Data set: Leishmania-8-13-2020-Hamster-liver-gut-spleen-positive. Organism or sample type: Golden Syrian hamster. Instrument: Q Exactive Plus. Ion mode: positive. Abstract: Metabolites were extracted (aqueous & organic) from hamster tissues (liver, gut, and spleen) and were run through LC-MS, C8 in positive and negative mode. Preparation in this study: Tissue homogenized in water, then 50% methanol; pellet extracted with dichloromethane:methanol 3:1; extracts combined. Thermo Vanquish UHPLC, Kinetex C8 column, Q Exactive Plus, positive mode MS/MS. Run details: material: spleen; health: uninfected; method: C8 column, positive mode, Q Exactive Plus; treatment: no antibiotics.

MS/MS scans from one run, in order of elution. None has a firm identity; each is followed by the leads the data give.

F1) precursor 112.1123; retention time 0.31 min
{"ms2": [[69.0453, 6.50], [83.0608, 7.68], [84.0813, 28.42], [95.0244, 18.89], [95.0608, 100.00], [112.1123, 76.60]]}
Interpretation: Composition C7H14N+; not identified further. Possibly formed in the source.

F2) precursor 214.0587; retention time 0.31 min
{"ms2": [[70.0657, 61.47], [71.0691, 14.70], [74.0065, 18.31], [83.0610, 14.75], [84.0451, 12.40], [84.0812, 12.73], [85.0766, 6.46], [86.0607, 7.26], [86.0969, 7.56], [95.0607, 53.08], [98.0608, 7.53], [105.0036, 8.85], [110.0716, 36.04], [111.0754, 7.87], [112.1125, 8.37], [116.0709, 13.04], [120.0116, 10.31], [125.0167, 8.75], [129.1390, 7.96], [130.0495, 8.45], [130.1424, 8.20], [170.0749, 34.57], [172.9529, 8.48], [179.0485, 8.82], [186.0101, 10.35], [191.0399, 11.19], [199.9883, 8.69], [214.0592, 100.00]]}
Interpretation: [M+K]+ of C6H13N3O3; best candidate, uncertain: Citrulline, NC(=O)NCCCC(N)C(=O)O. This spectrum alone may not be enough to confirm it.
Candidates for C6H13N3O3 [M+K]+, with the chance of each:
  Citrulline, NC(=O)NCCCC(N)C(=O)O: 0.50
  not listed: 0.50
Peak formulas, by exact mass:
  70.0657 C4H8N+
  83.0610 C4H7N2+
  84.0451 C4H6NO+
  84.0812 C5H10N+
  85.0766 C4H9N2+
  86.0607 C4H8NO+
  86.0969 C5H12N+
  95.0607 C5H7N2+
  98.0608 C5H8NO+
  110.0716 C5H8N3+
  116.0709 C5H10NO2+ (CH3KN2O lost)
  130.0495 C5H8NO3+ (CH5KN2 lost)
  214.0592 C6H13KN3O3+ precursor

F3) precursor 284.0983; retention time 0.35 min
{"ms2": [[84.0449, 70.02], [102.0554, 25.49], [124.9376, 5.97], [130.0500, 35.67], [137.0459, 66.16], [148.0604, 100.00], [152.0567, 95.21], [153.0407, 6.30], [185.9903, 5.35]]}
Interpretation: [M+H]+ of C10H13N5O5; best candidate, uncertain: Guanosine, Nc1nc2c(ncn2C2OC(CO)C(O)C2O)c(=O)[nH]1.
Candidates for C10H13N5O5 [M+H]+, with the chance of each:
  Guanosine, Nc1nc2c(ncn2C2OC(CO)C(O)C2O)c(=O)[nH]1: 0.70
  not listed: 0.30
Peak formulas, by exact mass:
  84.0449 C4H6NO+
  102.0554 C4H8NO2+
  130.0500 C5H8NO3+
  137.0459 C5H5N4O+
  148.0604 C5H10NO4+
  152.0567 C5H6N5O+
  153.0407 C5H5N4O2+

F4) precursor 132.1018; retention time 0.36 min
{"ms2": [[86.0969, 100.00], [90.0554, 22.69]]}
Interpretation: [M+H]+ of C6H13NO2; a weak lead is Leucine, CC(C)CC(N)C(=O)O or something close to it. Likely class: Carboxylic acids and derivatives.
Candidates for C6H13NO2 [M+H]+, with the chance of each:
  Leucine, CC(C)CC(N)C(=O)O: 0.55
  Isoleucine, CCC(C)C(N)C(=O)O: 0.06
  not listed: 0.39
Peak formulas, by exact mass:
  86.0969 C5H12N+ (CH2O2 lost)
  90.0554 C3H8NO2+ (C3H6 lost)

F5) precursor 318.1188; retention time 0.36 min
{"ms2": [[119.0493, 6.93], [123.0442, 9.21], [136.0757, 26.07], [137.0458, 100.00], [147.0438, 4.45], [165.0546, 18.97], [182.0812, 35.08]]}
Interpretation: Candidate ion formulas, none certain: C14H24NO3S2+ (score 0.18, explains 97%). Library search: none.

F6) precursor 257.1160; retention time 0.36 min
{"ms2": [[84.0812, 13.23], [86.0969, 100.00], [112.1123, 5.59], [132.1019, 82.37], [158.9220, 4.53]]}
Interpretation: Candidate ion formulas, none certain: C8H21N2O5S+ (score 0.76, explains 84%). Top candidate: [M+H]+ of C8H20N2O5S. If C8H21N2O5S+: fragments: 132.1019 C6H14NO2+, 112.1123 C7H14N+, 86.0969 C5H12N+, 84.0812 C5H10N+. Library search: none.

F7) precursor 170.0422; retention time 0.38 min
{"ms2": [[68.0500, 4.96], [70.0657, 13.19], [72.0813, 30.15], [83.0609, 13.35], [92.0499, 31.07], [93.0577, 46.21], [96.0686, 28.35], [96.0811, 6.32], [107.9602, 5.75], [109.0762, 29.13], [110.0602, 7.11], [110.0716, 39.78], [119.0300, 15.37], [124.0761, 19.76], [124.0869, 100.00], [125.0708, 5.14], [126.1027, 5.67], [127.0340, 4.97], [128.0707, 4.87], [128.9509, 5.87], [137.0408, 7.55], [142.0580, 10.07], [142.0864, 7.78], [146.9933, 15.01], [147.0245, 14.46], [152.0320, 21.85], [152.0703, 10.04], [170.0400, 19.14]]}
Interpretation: Composition C5H9NNaO4+; not identified further.

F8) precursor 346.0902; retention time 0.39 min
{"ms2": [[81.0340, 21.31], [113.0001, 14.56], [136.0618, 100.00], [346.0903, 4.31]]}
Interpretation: [M+H]+ of C11H16N5O6P; a weak lead is COP(=O)(O)OC1CC(n2cnc3c(N)ncnc32)OC1CO or something close to it.
Candidates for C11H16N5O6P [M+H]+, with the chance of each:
  COP(=O)(O)OC1CC(n2cnc3c(N)ncnc32)OC1CO: 0.41
  COP(=O)(O)OCC1OC(n2cnc3c(N)ncnc32)CC1O: 0.06
  not listed: 0.53
Peak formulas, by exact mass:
  81.0340 C5H5O+
  113.0001 CH6O4P+
  136.0618 C5H6N5+
  346.0903 C11H17N5O6P+ precursor
